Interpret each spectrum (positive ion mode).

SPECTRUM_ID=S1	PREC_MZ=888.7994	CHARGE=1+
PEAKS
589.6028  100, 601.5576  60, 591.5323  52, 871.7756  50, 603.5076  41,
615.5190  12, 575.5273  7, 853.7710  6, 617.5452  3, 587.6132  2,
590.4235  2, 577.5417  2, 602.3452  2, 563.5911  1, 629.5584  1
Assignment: Composition C56H106NO6+; not identified further. A better scan would help confirm this. Retention time: 27.8 min.

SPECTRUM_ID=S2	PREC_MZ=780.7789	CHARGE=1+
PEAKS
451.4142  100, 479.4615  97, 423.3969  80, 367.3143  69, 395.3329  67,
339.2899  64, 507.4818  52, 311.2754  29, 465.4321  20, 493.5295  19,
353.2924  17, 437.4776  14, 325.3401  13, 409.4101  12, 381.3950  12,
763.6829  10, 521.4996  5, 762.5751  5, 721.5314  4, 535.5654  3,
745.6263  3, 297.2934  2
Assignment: Tentative composition C50H102NO4+. Much of the strong signal is not assigned to this ion. Retention time: 29.7 min.

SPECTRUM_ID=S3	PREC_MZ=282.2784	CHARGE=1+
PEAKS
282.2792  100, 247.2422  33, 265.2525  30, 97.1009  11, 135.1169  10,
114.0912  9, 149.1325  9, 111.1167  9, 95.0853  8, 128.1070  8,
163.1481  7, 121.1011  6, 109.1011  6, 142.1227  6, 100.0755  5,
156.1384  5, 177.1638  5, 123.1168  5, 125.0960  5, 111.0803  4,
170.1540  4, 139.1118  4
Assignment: Tentatively the lipid FA 18:1 amide (C18H35NO, [M+H]+). Estimated probability 0.61. Retention time: 30.4 min.
Fragment ions: 282.2792 C18H36NO+ precursor | 265.2525 C18H33O+ (loss of NH3) | 247.2422 C18H31+ (loss of H2O + NH3) | 170.1540 C10H20NO+ | 156.1384 C9H18NO+ | 149.1325 C11H17+ | 142.1227 C8H16NO+ | 139.1118 C9H15O+ | 135.1169 C10H15+ | 128.1070 C7H14NO+ | 125.0960 C8H13O+ | 123.1168 C9H15+ | 121.1011 C9H13+ | 114.0912 C6H12NO+ | 111.1167 C8H15+ | 111.0803 C7H11O+ | 109.1011 C8H13+ | 100.0755 C5H10NO+ | 97.1009 C7H13+ | 95.0853 C7H11+

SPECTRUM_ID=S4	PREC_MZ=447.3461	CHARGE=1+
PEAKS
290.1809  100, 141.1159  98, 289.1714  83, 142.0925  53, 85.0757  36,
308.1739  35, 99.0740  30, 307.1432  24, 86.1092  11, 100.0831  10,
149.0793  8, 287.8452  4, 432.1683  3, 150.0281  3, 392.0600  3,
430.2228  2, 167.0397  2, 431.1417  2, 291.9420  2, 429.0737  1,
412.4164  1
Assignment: Tentative composition C28H47O4+. A better scan would help confirm this. Much of the strong signal is not assigned to this ion. Retention time: 28.9 min.

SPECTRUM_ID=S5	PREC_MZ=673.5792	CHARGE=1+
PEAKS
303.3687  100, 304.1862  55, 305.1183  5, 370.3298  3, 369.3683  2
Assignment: Tentative composition C45H76NaO2+. The selected precursor is its M+2 isotope peak. Retention time: 28.4 min.

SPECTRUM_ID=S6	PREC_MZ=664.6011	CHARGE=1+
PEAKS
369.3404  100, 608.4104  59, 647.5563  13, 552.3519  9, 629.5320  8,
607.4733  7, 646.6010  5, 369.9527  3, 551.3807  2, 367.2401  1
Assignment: Composition C45H78NO2+; not identified further. Another ion of the same compound would help confirm this. Retention time: 27.8 min.

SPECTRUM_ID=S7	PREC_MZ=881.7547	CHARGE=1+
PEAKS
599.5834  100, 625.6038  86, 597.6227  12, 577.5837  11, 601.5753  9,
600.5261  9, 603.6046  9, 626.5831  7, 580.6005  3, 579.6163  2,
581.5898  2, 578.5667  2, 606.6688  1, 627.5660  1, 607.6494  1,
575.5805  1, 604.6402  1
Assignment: Composition C55H102NaO6+; not identified further. A better scan would help confirm this. Retention time: 28.1 min.

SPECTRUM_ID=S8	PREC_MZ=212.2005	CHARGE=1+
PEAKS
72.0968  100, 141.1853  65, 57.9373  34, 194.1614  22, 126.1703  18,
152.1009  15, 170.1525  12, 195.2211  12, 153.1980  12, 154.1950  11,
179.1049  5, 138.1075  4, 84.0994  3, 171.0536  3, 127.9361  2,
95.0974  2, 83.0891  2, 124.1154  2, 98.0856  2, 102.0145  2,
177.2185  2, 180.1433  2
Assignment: Tentative composition C13H26NO+. Much of the strong signal is not assigned to this ion. Retention time: 32.8 min.

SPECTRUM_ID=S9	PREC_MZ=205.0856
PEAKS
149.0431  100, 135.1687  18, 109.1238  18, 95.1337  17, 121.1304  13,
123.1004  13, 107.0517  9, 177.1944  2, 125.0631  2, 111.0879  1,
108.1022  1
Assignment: Tentative composition C12H13O3+. A better scan would help confirm this. Much of the strong signal is not assigned to this ion. Retention time: 28.3 min.

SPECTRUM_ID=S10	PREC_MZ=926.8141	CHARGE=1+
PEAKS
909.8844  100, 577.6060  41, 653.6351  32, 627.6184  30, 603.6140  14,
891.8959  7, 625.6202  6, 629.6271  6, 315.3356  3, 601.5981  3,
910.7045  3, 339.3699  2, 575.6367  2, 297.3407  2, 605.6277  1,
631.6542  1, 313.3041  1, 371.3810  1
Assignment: Tentative composition C59H108NO6+. A better scan would help confirm this. Retention time: 27.8 min.

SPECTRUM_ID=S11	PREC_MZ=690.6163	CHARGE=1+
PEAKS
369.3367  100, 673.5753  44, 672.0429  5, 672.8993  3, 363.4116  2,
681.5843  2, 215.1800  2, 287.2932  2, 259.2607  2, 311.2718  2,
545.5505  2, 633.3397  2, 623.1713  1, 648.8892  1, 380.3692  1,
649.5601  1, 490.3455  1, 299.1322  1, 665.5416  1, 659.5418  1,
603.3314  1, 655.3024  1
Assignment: Tentative composition C47H80NO2+. A better scan would help confirm this. Retention time: 28.2 min.

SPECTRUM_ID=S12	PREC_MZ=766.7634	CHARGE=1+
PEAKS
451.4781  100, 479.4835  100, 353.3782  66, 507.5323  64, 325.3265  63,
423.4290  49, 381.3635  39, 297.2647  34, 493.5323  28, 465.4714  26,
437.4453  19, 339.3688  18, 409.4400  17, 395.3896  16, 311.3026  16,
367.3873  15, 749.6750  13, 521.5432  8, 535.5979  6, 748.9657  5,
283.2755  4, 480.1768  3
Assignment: Tentative composition C49H100NO4+. Retention time: 29.3 min.

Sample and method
Organism or sample type: Homo sapiens
Material: plasma
Extract: modified Folch chloroform/methanol
Method: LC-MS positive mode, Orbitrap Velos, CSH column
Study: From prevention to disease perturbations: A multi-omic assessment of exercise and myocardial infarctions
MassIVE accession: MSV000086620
